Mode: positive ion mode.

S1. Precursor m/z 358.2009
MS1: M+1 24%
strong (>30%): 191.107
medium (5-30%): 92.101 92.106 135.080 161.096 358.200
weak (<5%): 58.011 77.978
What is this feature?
[M+NH4]+ of C21H24O4, probably Bisphenol A diglycidyl ether, CC(C)(c1ccc(OCC2CO2)cc1)c1ccc(OCC2CO2)cc1. Likely class: Benzene and substituted derivatives. (p = 0.88). Retention 108 s. Collision energy 30.
Ranked candidates for C21H24O4 [M+NH4]+: Bisphenol A diglycidyl ether, CC(C)(c1ccc(OCC2CO2)cc1)c1ccc(OCC2CO2)cc1 (88%); other (12%)

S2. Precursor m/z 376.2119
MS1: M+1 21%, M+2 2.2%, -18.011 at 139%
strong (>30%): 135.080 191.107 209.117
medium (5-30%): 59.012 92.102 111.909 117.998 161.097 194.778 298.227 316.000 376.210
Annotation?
Peaks explained: 209.117 C12H17O3+, 191.107 C12H15O2+, 161.097 C11H13O+, 135.080 C9H11O+, 59.012 C2H3O2+. [M+NH4]+ of C21H26O5, probably Bisphenol A (2,3-dihydroxypropyl) glycidyl ether, CC(C)(c1ccc(OCC(O)CO)cc1)c1ccc(OCC2CO2)cc1. Likely class: Benzene and substituted derivatives. (p = 0.87). Retention 94 s. Collision energy 30.
Ranked candidates for C21H26O5 [M+NH4]+: Bisphenol A (2,3-dihydroxypropyl) glycidyl ether, CC(C)(c1ccc(OCC(O)CO)cc1)c1ccc(OCC2CO2)cc1 (87%); other (13%)

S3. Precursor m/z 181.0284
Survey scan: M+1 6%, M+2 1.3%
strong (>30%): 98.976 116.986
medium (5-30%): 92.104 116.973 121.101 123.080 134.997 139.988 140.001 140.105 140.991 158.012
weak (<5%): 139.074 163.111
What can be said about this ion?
Reads as inorganic or metal-containing ion. (p = 0.80). Retention 100 s. Collision energy 30.

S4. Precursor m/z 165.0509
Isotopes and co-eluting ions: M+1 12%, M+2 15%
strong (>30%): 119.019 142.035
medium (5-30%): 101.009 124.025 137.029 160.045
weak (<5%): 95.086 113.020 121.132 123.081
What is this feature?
Probably not a sample metabolite as such: magnesium adduct ion, MgC6H9N2O2+. (p = 0.94). Retention 95 s. Collision energy 30.

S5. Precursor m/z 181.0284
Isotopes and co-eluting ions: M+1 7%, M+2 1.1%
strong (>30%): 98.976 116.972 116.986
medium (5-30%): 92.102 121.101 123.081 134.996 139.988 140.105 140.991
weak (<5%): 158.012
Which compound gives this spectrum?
Reads as inorganic or metal-containing ion. (p = 0.80). Retention 90 s. Collision energy 30.

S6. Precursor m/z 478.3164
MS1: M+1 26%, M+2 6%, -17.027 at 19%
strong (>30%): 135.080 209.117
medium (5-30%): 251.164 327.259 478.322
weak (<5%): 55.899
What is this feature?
[M+NH4]+ of C27H40O6; best candidate, uncertain: CC(C)OCC(O)COc1ccc(C(C)(C)c2ccc(OCC(O)COC(C)C)cc2)cc1. Likely class: Benzene and substituted derivatives. (p = 0.60). Retention 90 s. Collision energy 30.
Ranked candidates for C27H40O6 [M+NH4]+: CC(C)OCC(O)COc1ccc(C(C)(C)c2ccc(OCC(O)COC(C)C)cc2)cc1 (60%); other (40%)

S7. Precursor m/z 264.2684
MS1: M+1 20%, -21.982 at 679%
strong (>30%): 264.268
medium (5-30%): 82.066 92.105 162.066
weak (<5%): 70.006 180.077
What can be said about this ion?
Tentative composition C18H34N+. Retention 95 s. Collision energy 30.

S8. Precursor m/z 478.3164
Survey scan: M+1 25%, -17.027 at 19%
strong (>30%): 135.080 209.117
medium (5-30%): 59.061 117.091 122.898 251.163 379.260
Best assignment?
[M+NH4]+ of C27H40O6; best candidate, uncertain: CC(C)OCC(O)COc1ccc(C(C)(C)c2ccc(OCC(O)COC(C)C)cc2)cc1. Likely class: Benzene and substituted derivatives. (p = 0.59). Retention 100 s. Collision energy 30.
Ranked candidates for C27H40O6 [M+NH4]+: CC(C)OCC(O)COc1ccc(C(C)(C)c2ccc(OCC(O)COC(C)C)cc2)cc1 (59%); other (41%)

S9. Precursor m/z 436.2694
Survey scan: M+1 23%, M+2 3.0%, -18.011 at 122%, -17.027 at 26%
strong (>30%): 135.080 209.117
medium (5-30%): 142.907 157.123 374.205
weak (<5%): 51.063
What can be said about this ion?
Tentative composition C24H38NO6+. (p = 0.51). Retention 98 s. Collision energy 30.

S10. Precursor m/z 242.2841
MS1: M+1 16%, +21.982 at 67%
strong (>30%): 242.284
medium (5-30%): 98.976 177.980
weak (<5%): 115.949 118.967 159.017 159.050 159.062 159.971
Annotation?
Ion formula C16H36N+; adduct and structure open. This scan alone may not settle the call. Retention 100 s. Collision energy 30.

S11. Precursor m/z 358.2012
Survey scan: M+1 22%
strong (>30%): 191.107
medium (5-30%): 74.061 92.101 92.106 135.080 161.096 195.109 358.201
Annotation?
[M+NH4]+ of C21H24O4, probably Bisphenol A diglycidyl ether, CC(C)(c1ccc(OCC2CO2)cc1)c1ccc(OCC2CO2)cc1. Likely class: Benzene and substituted derivatives. (p = 0.88). Retention 99 s. Collision energy 30.
Ranked candidates for C21H24O4 [M+NH4]+: Bisphenol A diglycidyl ether, CC(C)(c1ccc(OCC2CO2)cc1)c1ccc(OCC2CO2)cc1 (88%); other (12%)

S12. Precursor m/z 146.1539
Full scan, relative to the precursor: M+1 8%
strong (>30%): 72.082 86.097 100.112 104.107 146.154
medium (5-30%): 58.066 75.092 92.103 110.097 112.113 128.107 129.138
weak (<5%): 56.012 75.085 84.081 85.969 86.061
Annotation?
Ion C8H20NO+, likely [M+H]+ of C8H19NO; structure open. Likely class: Organonitrogen compounds. (p = 0.86). Retention 98 s. Collision energy 30.

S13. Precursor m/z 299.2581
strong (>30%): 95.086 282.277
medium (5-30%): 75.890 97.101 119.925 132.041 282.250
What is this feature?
Tentative composition C18H35O3+. The spectrum may be mixed. Retention 91 s. Collision energy 30.

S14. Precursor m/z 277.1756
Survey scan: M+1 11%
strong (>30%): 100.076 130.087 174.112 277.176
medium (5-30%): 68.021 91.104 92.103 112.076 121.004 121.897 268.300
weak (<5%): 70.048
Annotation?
Tentative composition C12H25N2O5+. (p = 0.81). Retention 95 s. Collision energy 30.

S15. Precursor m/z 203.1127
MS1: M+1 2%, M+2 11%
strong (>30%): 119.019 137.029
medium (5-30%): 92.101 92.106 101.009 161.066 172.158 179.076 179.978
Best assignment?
Probably not a sample metabolite as such: magnesium adduct ion, MgC8H19O4+. (p = 0.80). Retention 94 s. Collision energy 30.

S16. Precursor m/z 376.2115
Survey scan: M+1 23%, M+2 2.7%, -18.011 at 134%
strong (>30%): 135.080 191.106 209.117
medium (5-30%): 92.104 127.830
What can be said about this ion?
[M+NH4]+ of C21H26O5, probably Bisphenol A (2,3-dihydroxypropyl) glycidyl ether, CC(C)(c1ccc(OCC(O)CO)cc1)c1ccc(OCC2CO2)cc1. Likely class: Benzene and substituted derivatives. (p = 0.88). Retention 107 s. Collision energy 30.
Ranked candidates for C21H26O5 [M+NH4]+: Bisphenol A (2,3-dihydroxypropyl) glycidyl ether, CC(C)(c1ccc(OCC(O)CO)cc1)c1ccc(OCC2CO2)cc1 (88%); other (12%)

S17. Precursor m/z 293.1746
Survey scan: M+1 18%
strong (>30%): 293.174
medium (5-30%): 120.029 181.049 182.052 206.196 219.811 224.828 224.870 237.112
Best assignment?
Tentative composition C17H25O4+. Retention 92 s. Collision energy 30.

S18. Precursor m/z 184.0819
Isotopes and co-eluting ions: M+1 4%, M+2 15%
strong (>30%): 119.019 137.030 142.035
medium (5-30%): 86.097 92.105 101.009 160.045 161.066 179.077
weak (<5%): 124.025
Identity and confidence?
Probably not a sample metabolite as such: magnesium adduct ion, MgC7H14NO3+. (p = 0.67). Retention 92 s. Collision energy 30.

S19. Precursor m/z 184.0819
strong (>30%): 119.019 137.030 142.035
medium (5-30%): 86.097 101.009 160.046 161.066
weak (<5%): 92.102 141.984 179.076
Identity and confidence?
Probably not a sample metabolite as such: magnesium adduct ion, MgC7H14NO3+. (p = 0.67). Retention 102 s. Collision energy 30.

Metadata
Organism: Homo sapiens
MS platform: Thermo Q Exactive Orbitrap
This injection: method: lipidomics, positive mode; material: cultured CD34+-derived reticulocytes; extract: MeOH:MeCN:H2O (5:3:2)
Data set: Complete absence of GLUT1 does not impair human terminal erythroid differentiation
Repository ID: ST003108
